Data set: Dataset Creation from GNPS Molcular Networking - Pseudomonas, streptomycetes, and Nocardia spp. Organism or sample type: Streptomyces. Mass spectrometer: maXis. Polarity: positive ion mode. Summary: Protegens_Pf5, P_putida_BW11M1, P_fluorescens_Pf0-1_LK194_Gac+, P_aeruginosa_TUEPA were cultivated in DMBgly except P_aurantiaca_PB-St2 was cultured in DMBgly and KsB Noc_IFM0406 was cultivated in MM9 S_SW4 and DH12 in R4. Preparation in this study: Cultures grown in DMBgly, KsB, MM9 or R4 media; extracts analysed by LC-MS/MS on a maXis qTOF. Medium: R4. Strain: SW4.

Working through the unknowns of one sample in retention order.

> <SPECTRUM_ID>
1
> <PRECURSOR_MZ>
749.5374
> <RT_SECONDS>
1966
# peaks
(59.0492 0.79)[C3H7O+] (81.0312 0.85)[C3H6NaO+] (87.0440 0.51)[C4H7O2+] (89.0600 1.04)[C4H9O2+] (99.0804 0.68)[C6H11O+]
(101.0598 1.70)[C5H9O2+] (101.0712 1.10) (103.0758 0.87)[C5H11O2+] (115.0757 0.81)[C6H11O2+] (117.0913 1.21)[C6H13O2+]
(133.0862 0.52)[C6H13O3+] (749.5399 100.00)[C38H78NaO12+ precursor]
END
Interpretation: Tentatively CCCCCCCCCCCCCCCCOCCOCCOCCOCCOCCOCCOCCOCCOCCOCCOCCO or a related isomer (C38H78O12, [M+Na]+). Class: Organooxygen compounds. Another ion of the same compound would help confirm this. Confidence 0.52.

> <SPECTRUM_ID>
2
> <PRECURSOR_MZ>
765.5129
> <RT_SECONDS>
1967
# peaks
(59.0490 3.56)[C3H7O+] (81.0312 3.21) (87.0440 2.93)[C4H7O2+] (89.0599 5.77)[C4H9O2+] (99.0806 3.47)[C6H11O+]
(101.0599 3.35)[C5H9O2+] (103.0758 3.84)[C5H11O2+] (115.0758 3.99)[C6H11O2+] (117.0913 8.39)[C6H13O2+] (133.0864 2.51)[C6H13O3+]
(147.1020 1.70)[C7H15O3+] (175.1332 2.34)[C9H19O3+] (505.3363 1.56) (765.5144 100.00)[C38H78KO12+ precursor]
END
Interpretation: Tentatively CCCCCCCCCCCCCCCCOCCOCCOCCOCCOCCOCCOCCOCCOCCOCCOCCO or a related isomer (C38H78O12, [M+K]+). Another ion of the same compound would help confirm this. Confidence 0.51.

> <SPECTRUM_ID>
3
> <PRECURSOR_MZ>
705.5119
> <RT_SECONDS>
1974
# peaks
(59.0493 0.68)[C3H7O+] (81.0313 1.09)[C3H6NaO+] (87.0444 0.76)[C4H7O2+] (89.0600 1.37)[C4H9O2+] (99.0807 0.72)[C6H11O+]
(103.0756 0.96)[C5H11O2+] (115.0758 1.03)[C6H11O2+] (117.0913 1.53)[C6H13O2+] (133.0861 0.56)[C6H13O3+] (175.1329 0.52)[C9H19O3+]
(563.3788 0.55)[C27H56NaO10+] (705.5139 100.00)[C36H74NaO11+ precursor]
END
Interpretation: C36H74NaO11+; most likely C36H74O11 as [M+Na]+. No structure assigned. Class: Organooxygen compounds. Another ion of the same compound would help confirm this. Confidence 0.89.

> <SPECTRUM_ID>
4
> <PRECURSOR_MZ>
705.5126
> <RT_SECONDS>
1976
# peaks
(59.0492 0.90)[C3H7O+] (81.0312 1.03)[C3H6NaO+] (87.0445 0.63)[C4H7O2+] (89.0598 1.26)[C4H9O2+] (99.0806 0.55)[C6H11O+]
(101.0601 0.64)[C5H9O2+] (103.0756 0.98)[C5H11O2+] (115.0760 1.23)[C6H11O2+] (117.0912 1.53)[C6H13O2+] (175.1329 0.56)[C9H19O3+]
(447.2935 0.58)[C21H44NaO8+] (454.3289 0.61) (621.4183 0.54)[C30H62NaO11+ (C6H12 lost)] (705.5140 100.00)[C36H74NaO11+ precursor]
END
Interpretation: C36H74NaO11+; most likely C36H74O11 as [M+Na]+. No structure assigned. Another ion of the same compound would help confirm this. Confidence 0.80.

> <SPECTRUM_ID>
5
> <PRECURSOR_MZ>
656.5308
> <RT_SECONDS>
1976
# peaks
(71.0857 12.94)[C5H11+] (73.0650 6.49)[C4H9O+] (81.0314 6.37) (85.1014 13.62)[C6H13+] (87.0443 10.65)[C4H7O2+]
(89.0600 100.00) (90.0629 5.73) (97.1014 7.16)[C7H13+] (99.1171 7.39)[C7H15+] (103.0757 6.05)[C5H11O2+]
(115.0755 6.03)[C6H11O2+] (117.0914 15.26)[C6H13O2+] (133.0863 64.36) (177.1129 20.30)
END
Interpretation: Tentatively CCCCCCCCCCCCCCCCOCCOCCOCCOCCOCCOCCOCCOCCOCCO or a related isomer (C34H70O10, [M+NH4]+). Confidence 0.64.
Possible structures for C34H70O10 [M+NH4]+ (probability): CCCCCCCCCCCCCCCCOCCOCCOCCOCCOCCOCCOCCOCCOCCO, p=0.64 | other, p=0.36

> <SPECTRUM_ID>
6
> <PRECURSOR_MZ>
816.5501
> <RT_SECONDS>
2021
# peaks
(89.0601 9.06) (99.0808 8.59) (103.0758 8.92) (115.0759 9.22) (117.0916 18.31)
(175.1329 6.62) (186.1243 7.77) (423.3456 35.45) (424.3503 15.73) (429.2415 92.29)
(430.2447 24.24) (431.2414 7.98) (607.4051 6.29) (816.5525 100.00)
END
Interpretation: Small ions: 117.0916 C6H13O2+, 115.0759 C6H11O2+, 103.0758 C5H11O2+, 99.0808 C6H11O+, 89.0601 C4H9O2+. No confident formula. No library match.

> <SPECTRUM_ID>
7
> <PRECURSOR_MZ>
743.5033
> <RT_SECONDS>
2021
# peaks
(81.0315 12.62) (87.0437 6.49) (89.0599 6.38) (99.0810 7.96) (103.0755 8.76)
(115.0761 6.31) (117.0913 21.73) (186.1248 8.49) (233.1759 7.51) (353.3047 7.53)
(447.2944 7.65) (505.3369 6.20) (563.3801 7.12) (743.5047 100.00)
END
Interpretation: Small ions: 117.0913 C6H13O2+, 115.0761 C6H11O2+, 103.0755 C5H11O2+, 99.0810 C6H11O+, 89.0599 C4H9O2+, 87.0437 C4H7O2+. Possible markers: 89.0599 (polyethylene glycol unit). No confident formula. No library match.

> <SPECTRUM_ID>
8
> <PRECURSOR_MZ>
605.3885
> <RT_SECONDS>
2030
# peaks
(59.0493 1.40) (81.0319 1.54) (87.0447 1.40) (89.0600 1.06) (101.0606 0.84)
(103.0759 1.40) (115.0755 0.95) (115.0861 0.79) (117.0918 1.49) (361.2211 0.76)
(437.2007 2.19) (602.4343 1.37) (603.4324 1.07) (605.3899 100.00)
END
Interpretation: Small ions: 117.0918 C6H13O2+, 115.0755 C6H11O2+, 103.0759 C5H11O2+, 89.0600 C4H9O2+, 87.0447 C4H7O2+, 59.0493 C3H7O+. Possible markers: 89.0600 (polyethylene glycol unit). No confident formula. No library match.

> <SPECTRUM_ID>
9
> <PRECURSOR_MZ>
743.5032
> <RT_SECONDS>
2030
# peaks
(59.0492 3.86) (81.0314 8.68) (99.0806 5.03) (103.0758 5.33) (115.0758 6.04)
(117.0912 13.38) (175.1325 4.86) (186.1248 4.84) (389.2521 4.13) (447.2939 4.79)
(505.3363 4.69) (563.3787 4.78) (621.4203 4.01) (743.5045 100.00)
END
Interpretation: Small ions: 117.0912 C6H13O2+, 115.0758 C6H11O2+, 103.0758 C5H11O2+, 99.0806 C6H11O+, 59.0492 C3H7O+. No confident formula. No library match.

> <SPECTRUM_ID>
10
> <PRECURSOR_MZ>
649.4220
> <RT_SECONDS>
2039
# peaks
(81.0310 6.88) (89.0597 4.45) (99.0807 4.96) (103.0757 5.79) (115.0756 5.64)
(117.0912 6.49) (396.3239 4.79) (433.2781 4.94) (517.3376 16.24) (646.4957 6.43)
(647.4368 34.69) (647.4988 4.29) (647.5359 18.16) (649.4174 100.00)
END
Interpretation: Small ions: 117.0912 C6H13O2+, 115.0756 C6H11O2+, 103.0757 C5H11O2+, 99.0807 C6H11O+, 89.0597 C4H9O2+. No confident formula. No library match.

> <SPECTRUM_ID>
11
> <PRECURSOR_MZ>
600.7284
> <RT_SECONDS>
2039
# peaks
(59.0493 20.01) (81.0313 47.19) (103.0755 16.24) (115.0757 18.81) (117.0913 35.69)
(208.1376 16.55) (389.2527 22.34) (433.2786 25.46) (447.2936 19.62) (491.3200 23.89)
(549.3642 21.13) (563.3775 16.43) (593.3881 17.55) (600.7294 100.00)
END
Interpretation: Small ions: 117.0913 C6H13O2+, 115.0757 C6H11O2+, 103.0755 C5H11O2+, 59.0493 C3H7O+. No confident formula. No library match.

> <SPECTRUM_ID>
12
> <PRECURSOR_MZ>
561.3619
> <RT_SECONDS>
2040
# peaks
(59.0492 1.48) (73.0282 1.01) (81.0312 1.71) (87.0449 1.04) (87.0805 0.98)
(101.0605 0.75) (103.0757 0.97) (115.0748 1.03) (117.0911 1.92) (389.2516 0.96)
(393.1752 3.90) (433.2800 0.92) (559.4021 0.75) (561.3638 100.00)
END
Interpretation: Small ions: 117.0911 C6H13O2+, 103.0757 C5H11O2+, 101.0605 C5H9O2+, 87.0805 C5H11O+, 73.0282 C3H5O2+, 59.0492 C3H7O+. No confident formula. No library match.

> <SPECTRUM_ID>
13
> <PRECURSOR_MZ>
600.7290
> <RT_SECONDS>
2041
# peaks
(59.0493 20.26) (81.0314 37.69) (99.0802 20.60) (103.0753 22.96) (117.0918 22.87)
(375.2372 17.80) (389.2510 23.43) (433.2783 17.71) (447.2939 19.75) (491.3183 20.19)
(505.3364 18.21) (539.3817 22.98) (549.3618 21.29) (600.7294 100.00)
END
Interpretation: Small ions: 117.0918 C6H13O2+, 103.0753 C5H11O2+, 59.0493 C3H7O+. No confident formula. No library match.

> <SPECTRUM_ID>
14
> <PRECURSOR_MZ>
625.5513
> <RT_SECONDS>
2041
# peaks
(70.0653 27.73)[C4H8N+] (115.0869 100.00)[C5H11N2O+] (333.2914 22.80)[C21H37N2O+] (351.3015 88.23)[C21H39N2O2+] (352.2859 24.61)[C21H38NO3+]
(352.3051 17.71) (365.3169 60.01)[C22H41N2O2+] (369.3120 60.25)[C21H41N2O3+] (370.3158 16.25) (371.3271 15.01)[C21H43N2O3+]
(383.3281 38.94)[C22H43N2O3+] (561.3637 80.96) (562.3668 19.03) (625.5541 23.41)[C37H73N2O5+ precursor]
END
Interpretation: Tentatively 5-amino-2-(9-undecanoyloxyhenicosanoylamino)pentanoic acid, CCCCCCCCCCCCC(CCCCCCCC(=O)NC(CCCN)C(=O)O)OC(=O)CCCCCCCCCC or a related isomer (C37H72N2O5, [M+H]+). Class: Carboxylic acids and derivatives. Confidence 0.52.

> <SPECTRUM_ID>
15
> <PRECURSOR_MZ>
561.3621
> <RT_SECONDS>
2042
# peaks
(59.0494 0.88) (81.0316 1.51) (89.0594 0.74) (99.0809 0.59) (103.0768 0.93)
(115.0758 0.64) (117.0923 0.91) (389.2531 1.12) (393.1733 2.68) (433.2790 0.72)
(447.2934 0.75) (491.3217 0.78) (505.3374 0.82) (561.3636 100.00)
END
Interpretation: Small ions: 115.0758 C6H11O2+, 99.0809 C6H11O+, 89.0594 C4H9O2+, 59.0494 C3H7O+. Possible markers: 89.0594 (polyethylene glycol unit). No confident formula. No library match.

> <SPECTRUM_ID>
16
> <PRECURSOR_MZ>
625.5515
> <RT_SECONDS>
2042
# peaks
(70.0653 19.24)[C4H8N+] (101.0598 13.83)[C5H9O2+] (115.0869 100.00)[C5H11N2O+] (333.2913 18.84)[C21H37N2O+] (351.3016 83.69)[C21H39N2O2+]
(352.2853 25.59)[C21H38NO3+] (352.3035 22.91) (365.3177 56.98)[C22H41N2O2+] (369.3119 65.62)[C21H41N2O3+] (370.3157 16.88)
(383.3286 28.44)[C22H43N2O3+] (561.3624 75.10) (562.3661 16.36) (625.5532 23.99)[C37H73N2O5+ precursor]
END
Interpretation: Tentatively 5-amino-2-(9-undecanoyloxyhenicosanoylamino)pentanoic acid, CCCCCCCCCCCCC(CCCCCCCC(=O)NC(CCCN)C(=O)O)OC(=O)CCCCCCCCCC or a related isomer (C37H72N2O5, [M+H]+). Class: Carboxylic acids and derivatives. Confidence 0.52.

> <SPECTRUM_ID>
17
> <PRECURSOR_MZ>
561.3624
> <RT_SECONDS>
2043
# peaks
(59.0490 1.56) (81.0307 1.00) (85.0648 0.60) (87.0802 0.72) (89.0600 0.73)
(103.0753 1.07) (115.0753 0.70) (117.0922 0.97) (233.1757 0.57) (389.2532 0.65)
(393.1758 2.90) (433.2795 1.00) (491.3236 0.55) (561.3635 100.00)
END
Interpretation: Candidate ion formulas, none certain: C29H53O10+ (72% of fragment height); C26H55N2NaO7P+ (78% of fragment height). Top candidate: [M+H]+ of C29H52O10. Under C29H53O10+: peaks explained: 491.3236 C25H47O9+, 433.2795 C22H41O8+, 393.1758 C17H29O10+, 389.2532 C20H37O7+, 233.1757 C12H25O4+, 117.0922 C6H13O2+, 115.0753 C6H11O2+, 103.0753 C5H11O2+, 89.0600 C4H9O2+, 87.0802 C5H11O+, 85.0648 C5H9O+, 59.0490 C3H7O+. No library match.

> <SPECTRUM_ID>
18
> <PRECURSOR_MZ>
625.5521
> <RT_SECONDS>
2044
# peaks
(70.0653 18.19)[C4H8N+] (115.0869 100.00)[C5H11N2O+] (333.2905 19.57)[C21H37N2O+] (351.3018 87.79)[C21H39N2O2+] (352.2863 28.00)[C21H38NO3+]
(352.3058 15.61) (365.3173 47.31)[C22H41N2O2+] (366.3205 14.58) (369.3122 53.47)[C21H41N2O3+] (370.3161 14.89)
(383.3278 32.67)[C22H43N2O3+] (387.3231 12.82)[C21H43N2O4+] (561.3625 48.36) (625.5527 21.52)[C37H73N2O5+ precursor]
END
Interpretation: Tentatively 5-amino-2-(9-undecanoyloxyhenicosanoylamino)pentanoic acid, CCCCCCCCCCCCC(CCCCCCCC(=O)NC(CCCN)C(=O)O)OC(=O)CCCCCCCCCC or a related isomer (C37H72N2O5, [M+H]+). Confidence 0.52.

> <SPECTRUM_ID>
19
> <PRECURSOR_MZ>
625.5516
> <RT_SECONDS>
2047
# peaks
(70.0651 20.41)[C4H8N+] (115.0869 98.78)[C5H11N2O+] (333.2914 24.65)[C21H37N2O+] (351.3018 100.00)[C21H39N2O2+] (352.2859 25.44)[C21H38NO3+]
(352.3040 26.44) (365.3177 36.77)[C22H41N2O2+] (369.3123 74.07)[C21H41N2O3+] (370.3158 15.14) (371.3273 18.87)[C21H43N2O3+]
(383.3277 30.22)[C22H43N2O3+] (387.3239 12.50)[C21H43N2O4+] (561.3618 11.40) (625.5533 22.95)[C37H73N2O5+ precursor]
END
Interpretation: Tentatively 5-amino-2-(9-undecanoyloxyhenicosanoylamino)pentanoic acid, CCCCCCCCCCCCC(CCCCCCCC(=O)NC(CCCN)C(=O)O)OC(=O)CCCCCCCCCC or a related isomer (C37H72N2O5, [M+H]+). Confidence 0.52.

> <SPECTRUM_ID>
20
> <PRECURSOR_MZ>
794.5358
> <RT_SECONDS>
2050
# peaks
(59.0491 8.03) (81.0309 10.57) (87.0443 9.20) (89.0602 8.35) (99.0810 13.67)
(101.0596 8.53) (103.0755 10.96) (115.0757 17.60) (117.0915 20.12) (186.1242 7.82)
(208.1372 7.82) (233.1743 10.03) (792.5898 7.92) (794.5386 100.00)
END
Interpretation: Small ions: 117.0915 C6H13O2+, 115.0757 C6H11O2+, 103.0755 C5H11O2+, 101.0596 C5H9O2+, 99.0810 C6H11O+, 89.0602 C4H9O2+, 87.0443 C4H7O2+, 59.0491 C3H7O+. Possible markers: 89.0602 (polyethylene glycol unit). No confident formula. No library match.

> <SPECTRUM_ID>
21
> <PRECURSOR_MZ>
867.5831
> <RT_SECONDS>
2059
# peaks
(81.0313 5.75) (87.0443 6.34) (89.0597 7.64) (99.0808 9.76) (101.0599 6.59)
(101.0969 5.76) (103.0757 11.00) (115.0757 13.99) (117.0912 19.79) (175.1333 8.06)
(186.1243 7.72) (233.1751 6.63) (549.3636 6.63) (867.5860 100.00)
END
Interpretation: Small ions: 117.0912 C6H13O2+, 115.0757 C6H11O2+, 103.0757 C5H11O2+, 101.0969 C6H13O+, 101.0599 C5H9O2+, 99.0808 C6H11O+, 89.0597 C4H9O2+, 87.0443 C4H7O2+. Possible markers: 89.0597 (polyethylene glycol unit). No confident formula. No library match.

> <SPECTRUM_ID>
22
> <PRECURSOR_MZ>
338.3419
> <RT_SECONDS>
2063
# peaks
(256.2646 100.00)[C16H34NO+ (C6H10 lost)] (257.2677 19.49) (338.3429 20.91)[C22H44NO+ precursor]
END
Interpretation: Likely N-cyclohexylhexadecanamide, CCCCCCCCCCCCCCCC(=O)NC1CCCCC1 or a close isomer (C22H43NO, [M+H]+). Confidence 0.75.
Possible structures for C22H43NO [M+H]+ (probability): N-cyclohexylhexadecanamide, CCCCCCCCCCCCCCCC(=O)NC1CCCCC1, p=0.75 | other, p=0.25

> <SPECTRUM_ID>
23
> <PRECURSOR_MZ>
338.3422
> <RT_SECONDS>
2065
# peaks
(256.2643 100.00)[C16H34NO+ (C6H10 lost)] (257.2681 16.88) (338.3430 22.86)[C22H44NO+ precursor]
END
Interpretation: Likely N-cyclohexylhexadecanamide, CCCCCCCCCCCCCCCC(=O)NC1CCCCC1 or a close isomer (C22H43NO, [M+H]+). Confidence 0.75.
Possible structures for C22H43NO [M+H]+ (probability): N-cyclohexylhexadecanamide, CCCCCCCCCCCCCCCC(=O)NC1CCCCC1, p=0.75 | other, p=0.25

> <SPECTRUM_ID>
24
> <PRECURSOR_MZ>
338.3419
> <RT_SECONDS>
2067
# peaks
(256.2643 100.00)[C16H34NO+ (C6H10 lost)] (257.2678 19.32) (338.3430 22.46)[C22H44NO+ precursor]
END
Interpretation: Likely N-cyclohexylhexadecanamide, CCCCCCCCCCCCCCCC(=O)NC1CCCCC1 or a close isomer (C22H43NO, [M+H]+). Confidence 0.75.
Possible structures for C22H43NO [M+H]+ (probability): N-cyclohexylhexadecanamide, CCCCCCCCCCCCCCCC(=O)NC1CCCCC1, p=0.75 | other, p=0.25

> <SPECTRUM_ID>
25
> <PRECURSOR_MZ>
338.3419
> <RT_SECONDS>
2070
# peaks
(256.2642 100.00)[C16H34NO+ (C6H10 lost)] (257.2677 18.99) (258.2707 2.05) (338.3429 23.86)[C22H44NO+ precursor]
END
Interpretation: Likely N-cyclohexylhexadecanamide, CCCCCCCCCCCCCCCC(=O)NC1CCCCC1 or a close isomer (C22H43NO, [M+H]+). Class: Fatty Acyls. Confidence 0.75.
Possible structures for C22H43NO [M+H]+ (probability): N-cyclohexylhexadecanamide, CCCCCCCCCCCCCCCC(=O)NC1CCCCC1, p=0.75 | other, p=0.25

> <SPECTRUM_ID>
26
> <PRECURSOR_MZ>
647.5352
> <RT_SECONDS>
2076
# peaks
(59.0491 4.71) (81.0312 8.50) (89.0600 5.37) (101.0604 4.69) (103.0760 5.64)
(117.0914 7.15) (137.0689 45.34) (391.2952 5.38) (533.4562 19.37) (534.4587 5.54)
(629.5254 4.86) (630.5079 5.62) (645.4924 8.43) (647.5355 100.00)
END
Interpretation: Precursor loses H2O to 629.5254. Candidate ion formulas, none certain: C39H71N2O5+ (70% of fragment height). Top candidate: [M+H]+ of C39H70N2O5. Under C39H71N2O5+: assigned ions: 630.5079 C39H68NO5+, 629.5254 C39H69N2O4+, 533.4562 C34H61O4+, 391.2952 C23H39N2O3+, 117.0914 C6H13O2+, 103.0760 C5H11O2+, 101.0604 C5H9O2+, 59.0491 C3H7O+. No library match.

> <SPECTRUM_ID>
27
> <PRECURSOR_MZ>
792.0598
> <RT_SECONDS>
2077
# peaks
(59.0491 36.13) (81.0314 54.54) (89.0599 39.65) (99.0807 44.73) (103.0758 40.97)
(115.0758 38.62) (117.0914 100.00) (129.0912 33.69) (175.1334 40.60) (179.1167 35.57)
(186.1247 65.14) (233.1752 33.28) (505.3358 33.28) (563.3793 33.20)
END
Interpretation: Small ions: 129.0912 C7H13O2+, 117.0914 C6H13O2+, 115.0758 C6H11O2+, 103.0758 C5H11O2+, 99.0807 C6H11O+, 89.0599 C4H9O2+, 59.0491 C3H7O+. Possible markers: 89.0599 (polyethylene glycol unit). No confident formula. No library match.

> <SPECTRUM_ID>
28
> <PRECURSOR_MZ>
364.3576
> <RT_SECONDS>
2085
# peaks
(69.0696 10.42)[C5H9+] (83.0857 32.40)[C6H11+] (97.1019 18.09)[C7H13+] (100.0757 8.44)[C5H10NO+] (100.1120 15.47)[C6H14N+]
(111.0807 6.84)[C7H11O+] (111.1169 7.58)[C8H15+] (247.2425 13.44)[C18H31+] (254.2845 26.78)[C17H36N+] (265.2538 9.46)[C18H33O+ (C6H13N lost)]
(282.2804 26.54)[C18H36NO+ (C6H10 lost)] (283.2830 8.29) (284.2962 10.42)[C18H38NO+ (C6H8 lost)] (364.3587 100.00)[C24H46NO+ precursor]
END
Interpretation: Tentative composition C24H46NO+. Confidence 0.56.

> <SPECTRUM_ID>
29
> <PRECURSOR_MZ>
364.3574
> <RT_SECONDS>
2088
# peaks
(69.0702 9.43)[C5H9+] (71.0863 7.97)[C5H11+] (83.0855 29.91)[C6H11+] (90.9767 6.21) (95.0861 12.72)[C7H11+]
(97.1020 15.81)[C7H13+] (100.0757 7.85)[C5H10NO+] (100.1127 18.08)[C6H14N+] (114.0915 8.09)[C6H12NO+] (247.2426 7.34)[C18H31+]
(254.2858 10.61) (265.2526 8.77)[C18H33O+ (C6H13N lost)] (282.2795 19.21)[C18H36NO+ (C6H10 lost)] (364.3588 100.00)[C24H46NO+ precursor]
END
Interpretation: Tentative composition C24H46NO+. Confidence 0.56.
